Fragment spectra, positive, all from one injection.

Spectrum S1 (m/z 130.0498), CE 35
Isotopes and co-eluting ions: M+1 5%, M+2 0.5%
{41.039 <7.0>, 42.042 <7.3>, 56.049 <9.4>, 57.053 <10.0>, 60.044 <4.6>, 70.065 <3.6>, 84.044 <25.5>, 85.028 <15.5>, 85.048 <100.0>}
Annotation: Composition C5H8NO3+; not identified further. Some main peaks are unassigned, so the spectrum may be mixed. Retention 745 s.

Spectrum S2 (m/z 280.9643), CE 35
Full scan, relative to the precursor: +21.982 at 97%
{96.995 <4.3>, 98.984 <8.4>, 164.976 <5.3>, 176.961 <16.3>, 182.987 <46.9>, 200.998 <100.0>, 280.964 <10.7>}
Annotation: Mass differences fit HPO3 to 200.998, H3PO4 to 182.987. Tentative formulas, best first: C4H11O8P2S+, score 0.16. Retention 745 s.

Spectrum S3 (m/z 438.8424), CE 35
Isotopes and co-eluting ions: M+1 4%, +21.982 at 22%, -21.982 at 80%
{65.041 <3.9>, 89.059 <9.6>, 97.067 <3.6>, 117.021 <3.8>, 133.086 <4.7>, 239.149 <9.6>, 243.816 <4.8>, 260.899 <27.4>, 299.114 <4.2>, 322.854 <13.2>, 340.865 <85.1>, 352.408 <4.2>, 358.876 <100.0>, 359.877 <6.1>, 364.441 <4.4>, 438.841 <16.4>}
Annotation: Reads as inorganic or metal-containing ion. Confidence 0.80. Retention 746 s.

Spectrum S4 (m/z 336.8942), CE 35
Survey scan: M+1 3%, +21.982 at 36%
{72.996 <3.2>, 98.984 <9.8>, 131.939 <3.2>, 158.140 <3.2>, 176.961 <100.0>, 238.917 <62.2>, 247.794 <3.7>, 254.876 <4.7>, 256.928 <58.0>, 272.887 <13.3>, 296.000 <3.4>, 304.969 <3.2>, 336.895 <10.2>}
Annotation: Reads as inorganic or metal-containing ion. Confidence 0.80. Retention 746 s.

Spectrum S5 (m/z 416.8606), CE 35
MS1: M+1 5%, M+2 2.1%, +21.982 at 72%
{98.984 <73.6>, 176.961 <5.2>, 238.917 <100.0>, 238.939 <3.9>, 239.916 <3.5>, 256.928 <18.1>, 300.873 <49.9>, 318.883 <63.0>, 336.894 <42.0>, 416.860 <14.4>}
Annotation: Reads as inorganic or metal-containing ion. Confidence 0.80. Retention 746 s.

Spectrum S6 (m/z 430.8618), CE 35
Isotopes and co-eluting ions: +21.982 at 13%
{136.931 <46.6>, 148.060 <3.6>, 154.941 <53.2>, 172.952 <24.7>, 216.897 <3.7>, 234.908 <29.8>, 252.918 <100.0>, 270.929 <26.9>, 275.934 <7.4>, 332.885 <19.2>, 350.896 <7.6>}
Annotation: Reads as inorganic or metal-containing ion. Confidence 0.80. Retention 747 s.

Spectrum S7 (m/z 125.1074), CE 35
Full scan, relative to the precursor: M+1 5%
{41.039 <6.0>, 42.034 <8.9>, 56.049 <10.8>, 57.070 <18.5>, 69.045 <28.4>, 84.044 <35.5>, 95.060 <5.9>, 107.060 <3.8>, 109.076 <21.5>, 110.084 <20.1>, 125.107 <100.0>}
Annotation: Composition C7H13N2+; not identified further. Confidence 1.00. Retention 747 s.
Fragment ions: 41.039 C3H5+ (loss of C4H8N2) | 42.034 C2H4N+ (loss of C5H9N) | 56.049 C3H6N+ (loss of C4H7N) | 57.070 C4H9+ (loss of C3H4N2) | 69.045 C3H5N2+ (loss of C4H8) | 95.060 C5H7N2+ (loss of C2H6) | 109.076 C6H9N2+ (loss of CH4) | 125.107 C7H13N2+ (precursor)

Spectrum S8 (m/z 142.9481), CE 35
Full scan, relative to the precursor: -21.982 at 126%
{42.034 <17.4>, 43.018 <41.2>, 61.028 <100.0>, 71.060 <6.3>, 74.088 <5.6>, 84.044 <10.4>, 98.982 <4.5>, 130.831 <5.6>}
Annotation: No annotation. Retention 747 s.

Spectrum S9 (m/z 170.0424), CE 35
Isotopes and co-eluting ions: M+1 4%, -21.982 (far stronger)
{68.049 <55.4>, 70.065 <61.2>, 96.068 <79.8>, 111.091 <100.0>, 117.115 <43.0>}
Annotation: Composition C5H9NNaO4+; not identified further. A better scan would help confirm this. Some main peaks are unassigned, so the spectrum may be mixed. Retention 748 s.

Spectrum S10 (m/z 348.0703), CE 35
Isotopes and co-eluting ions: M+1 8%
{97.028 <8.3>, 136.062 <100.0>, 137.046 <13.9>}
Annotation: [M+H]+ of C10H14N5O7P, probably adenosine 5'-monophosphate, Nc1ncnc2c1ncn2C1OC(COP(=O)(O)O)C(O)C1O. Class: Purine nucleotides. Confidence 0.71. Retention 748 s.
Ranked candidates for C10H14N5O7P [M+H]+: adenosine 5'-monophosphate, Nc1ncnc2c1ncn2C1OC(COP(=O)(O)O)C(O)C1O (0.71) | 3'-AMP, Nc1ncnc2c1ncn2C1OC(CO)C(OP(=O)(O)O)C1O (0.03) | other (0.26)
Fragment ions: 97.028 C5H5O2+ | 136.062 C5H6N5+ protonated adenine | 137.046 C5H5N4O+

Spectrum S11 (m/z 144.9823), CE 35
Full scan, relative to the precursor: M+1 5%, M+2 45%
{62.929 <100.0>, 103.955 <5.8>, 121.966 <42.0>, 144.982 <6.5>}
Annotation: Reads as inorganic or metal-containing ion. Confidence 0.80. Retention 748 s.

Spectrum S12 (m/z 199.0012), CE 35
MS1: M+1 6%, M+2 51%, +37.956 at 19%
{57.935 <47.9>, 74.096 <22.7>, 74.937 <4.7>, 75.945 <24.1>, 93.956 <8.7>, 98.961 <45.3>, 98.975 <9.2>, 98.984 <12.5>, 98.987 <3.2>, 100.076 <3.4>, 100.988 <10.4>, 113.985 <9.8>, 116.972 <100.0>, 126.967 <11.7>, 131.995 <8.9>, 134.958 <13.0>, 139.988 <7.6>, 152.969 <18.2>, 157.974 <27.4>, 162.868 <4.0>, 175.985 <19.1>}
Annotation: Reads as inorganic or metal-containing ion. Confidence 0.80. Retention 748 s.

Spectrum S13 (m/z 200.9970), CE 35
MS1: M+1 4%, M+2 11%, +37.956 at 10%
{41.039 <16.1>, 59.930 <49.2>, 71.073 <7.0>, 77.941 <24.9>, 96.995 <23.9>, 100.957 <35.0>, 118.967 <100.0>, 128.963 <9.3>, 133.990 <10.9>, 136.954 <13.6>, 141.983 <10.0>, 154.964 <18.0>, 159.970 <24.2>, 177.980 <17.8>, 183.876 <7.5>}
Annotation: Reads as inorganic or metal-containing ion. Confidence 0.80. Retention 748 s.

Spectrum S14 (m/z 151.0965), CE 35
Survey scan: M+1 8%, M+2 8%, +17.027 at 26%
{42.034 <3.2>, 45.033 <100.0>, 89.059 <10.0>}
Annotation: [M+H]+ of C6H14O4; best candidate, uncertain: Triethylene glycol, OCCOCCOCCO. Confidence 0.56. Retention 749 s.
Ranked candidates for C6H14O4 [M+H]+: Triethylene glycol, OCCOCCOCCO (0.56) | other (0.44)
Fragment ions: 45.033 C2H5O+ (loss of C4H10O3) | 89.059 C4H9O2+ (loss of C2H6O2)

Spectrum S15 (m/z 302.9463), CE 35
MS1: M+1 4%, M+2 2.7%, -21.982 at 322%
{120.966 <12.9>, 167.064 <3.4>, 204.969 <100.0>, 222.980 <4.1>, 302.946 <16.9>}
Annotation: Likely salt cluster ion: C3H7O10PNa3+. A better scan would help confirm this. Confidence 0.92. Retention 749 s.

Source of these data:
Species: Homo sapiens
Instrument: Thermo Orbitrap Fusion Lumos Tribrid
Run details: material: CAR-T cells; health: leukemia, short-term responder to CD19 CAR T therapy; treatment: rapamycin (mTOR inhibitor); method: HILIC positive mode; outcome: Short term responders
Study: Immunometabolism determinants of enhanced antileukemic activity upon rapamycin mediated mTOR inhibition in CAR-T cells of short-term responder leukemia patients receiving CD19 CAR T cell therapy
Accession: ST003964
